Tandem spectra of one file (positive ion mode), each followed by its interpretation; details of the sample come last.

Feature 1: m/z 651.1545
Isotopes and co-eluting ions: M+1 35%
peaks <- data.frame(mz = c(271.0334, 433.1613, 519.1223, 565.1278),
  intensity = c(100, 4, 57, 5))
Ranked ion formulas (unconfirmed): C33H33O10P2+ (score 0.13, explains 89%). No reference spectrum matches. Observed at 73.9 min. CE 35.

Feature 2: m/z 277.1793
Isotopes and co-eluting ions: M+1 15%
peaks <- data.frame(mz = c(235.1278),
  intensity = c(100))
Ion formula probably C17H25O3+. A better scan would help confirm this. Much of the strong signal is not assigned to this ion. Observed at 74.0 min. CE 35.

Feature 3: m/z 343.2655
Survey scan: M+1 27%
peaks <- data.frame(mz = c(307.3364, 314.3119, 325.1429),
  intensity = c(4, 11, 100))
Ion formula probably C20H39O2S+. A better scan would help confirm this. Much of the strong signal is not assigned to this ion. Observed at 74.8 min. CE 35.

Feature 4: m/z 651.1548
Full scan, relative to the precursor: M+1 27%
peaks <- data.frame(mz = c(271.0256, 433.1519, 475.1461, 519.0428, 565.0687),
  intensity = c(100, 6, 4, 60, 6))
Ranked ion formulas (unconfirmed): C23H32N4O16P+ (score 0.16, explains 89%). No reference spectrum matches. Observed at 75.1 min. CE 35.

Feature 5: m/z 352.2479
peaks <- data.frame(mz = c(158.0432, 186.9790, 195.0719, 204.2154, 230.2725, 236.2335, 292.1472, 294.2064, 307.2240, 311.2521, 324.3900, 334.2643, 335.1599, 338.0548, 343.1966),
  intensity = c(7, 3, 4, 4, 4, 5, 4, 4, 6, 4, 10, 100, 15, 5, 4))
Ion formula probably C20H34NO4+. Much of the strong signal is not assigned to this ion. Observed at 75.3 min. CE 35.

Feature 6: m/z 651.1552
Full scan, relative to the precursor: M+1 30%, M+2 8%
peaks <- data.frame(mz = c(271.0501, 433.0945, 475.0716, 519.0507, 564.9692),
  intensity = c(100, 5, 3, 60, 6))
Ranked ion formulas (unconfirmed): C21H37N2O17P2+ (score 0.26, explains 91%). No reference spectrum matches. Observed at 75.5 min. CE 35.

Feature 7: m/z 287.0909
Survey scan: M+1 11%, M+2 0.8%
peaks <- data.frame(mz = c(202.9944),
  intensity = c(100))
Ion formula probably C16H15O5+. A better scan would help confirm this. Much of the strong signal is not assigned to this ion. Observed at 75.6 min. CE 35.

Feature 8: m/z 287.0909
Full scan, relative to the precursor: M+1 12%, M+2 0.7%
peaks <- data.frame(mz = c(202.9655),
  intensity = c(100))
Ion formula probably C16H15O5+. A better scan would help confirm this. Much of the strong signal is not assigned to this ion. Observed at 75.7 min. CE 35.

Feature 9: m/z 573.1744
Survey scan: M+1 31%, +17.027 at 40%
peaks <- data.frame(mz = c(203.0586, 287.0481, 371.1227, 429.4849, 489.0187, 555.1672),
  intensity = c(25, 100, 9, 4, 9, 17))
Ranked ion formulas (unconfirmed): C20H33N2O17+ (score 0.12, explains 61%). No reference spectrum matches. Observed at 75.8 min. CE 35.

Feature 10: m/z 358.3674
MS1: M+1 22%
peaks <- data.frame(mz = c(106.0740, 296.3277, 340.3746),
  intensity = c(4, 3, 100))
Ion formula probably C22H48NO2+. Much of the strong signal is not assigned to this ion. Observed at 76.9 min. CE 35.

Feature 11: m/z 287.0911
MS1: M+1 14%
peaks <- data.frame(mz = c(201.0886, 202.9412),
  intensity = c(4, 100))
Ion formula probably C16H15O5+. A better scan would help confirm this. Much of the strong signal is not assigned to this ion. Observed at 77.3 min. CE 35.

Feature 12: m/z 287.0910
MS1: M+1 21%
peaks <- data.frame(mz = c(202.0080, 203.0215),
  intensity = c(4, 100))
Ion formula probably C16H15O5+. A better scan would help confirm this. Much of the strong signal is not assigned to this ion. Observed at 77.3 min. CE 35.

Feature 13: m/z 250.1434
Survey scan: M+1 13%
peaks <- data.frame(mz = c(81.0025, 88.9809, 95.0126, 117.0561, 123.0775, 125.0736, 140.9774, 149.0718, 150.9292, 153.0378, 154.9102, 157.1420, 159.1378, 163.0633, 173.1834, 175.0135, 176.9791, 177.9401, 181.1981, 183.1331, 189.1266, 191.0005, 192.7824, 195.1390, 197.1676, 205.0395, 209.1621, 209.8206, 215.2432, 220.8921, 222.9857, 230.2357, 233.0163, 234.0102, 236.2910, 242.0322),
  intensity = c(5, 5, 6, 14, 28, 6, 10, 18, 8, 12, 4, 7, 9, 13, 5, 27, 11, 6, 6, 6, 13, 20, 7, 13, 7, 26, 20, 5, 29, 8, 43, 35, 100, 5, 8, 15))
Ion formula probably C14H20NO3+. Much of the strong signal is not assigned to this ion. Observed at 77.8 min. CE 35.

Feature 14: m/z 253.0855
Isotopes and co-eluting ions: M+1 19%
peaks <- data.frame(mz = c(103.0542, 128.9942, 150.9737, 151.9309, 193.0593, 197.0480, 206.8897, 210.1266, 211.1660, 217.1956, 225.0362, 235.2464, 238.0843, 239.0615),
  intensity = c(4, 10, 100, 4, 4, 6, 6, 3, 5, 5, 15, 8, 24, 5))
Ion formula probably C16H13O3+. A better scan would help confirm this. Much of the strong signal is not assigned to this ion. Observed at 77.9 min. CE 35.

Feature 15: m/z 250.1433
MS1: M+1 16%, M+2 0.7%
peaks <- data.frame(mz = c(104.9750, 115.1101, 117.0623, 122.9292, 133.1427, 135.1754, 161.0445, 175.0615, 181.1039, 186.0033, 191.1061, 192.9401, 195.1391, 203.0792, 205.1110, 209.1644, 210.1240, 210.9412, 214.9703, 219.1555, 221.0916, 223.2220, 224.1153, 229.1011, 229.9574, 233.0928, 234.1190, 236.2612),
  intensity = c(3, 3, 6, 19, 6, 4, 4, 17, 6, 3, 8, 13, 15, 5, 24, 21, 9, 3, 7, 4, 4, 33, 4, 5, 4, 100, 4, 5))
Ion formula probably C14H20NO3+. Much of the strong signal is not assigned to this ion. Observed at 78.3 min. CE 35.

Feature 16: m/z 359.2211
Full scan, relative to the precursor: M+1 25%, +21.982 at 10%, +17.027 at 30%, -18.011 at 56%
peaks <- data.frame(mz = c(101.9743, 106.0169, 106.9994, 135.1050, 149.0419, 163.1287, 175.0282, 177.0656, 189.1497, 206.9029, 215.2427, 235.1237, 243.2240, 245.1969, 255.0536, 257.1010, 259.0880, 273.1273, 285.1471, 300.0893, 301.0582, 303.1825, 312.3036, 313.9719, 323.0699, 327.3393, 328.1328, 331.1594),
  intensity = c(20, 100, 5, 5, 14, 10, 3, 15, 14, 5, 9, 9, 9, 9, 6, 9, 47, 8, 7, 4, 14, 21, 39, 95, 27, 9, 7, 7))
Ion formula probably C22H31O4+. A better scan would help confirm this. Much of the strong signal is not assigned to this ion. Observed at 78.4 min. CE 35.

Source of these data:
Listed for the study as a whole: Petroselinum crispum, blank sample
MS platform: LTQ-FT (Thermo Fisher Scientific)
Sample metadata: organism: Petroselinum crispum; tissue: shoot; cultivar: Paramount; treatment: greenhouse grown, 15N labeled
Dataset: LC-MS analysis of parsley
Repository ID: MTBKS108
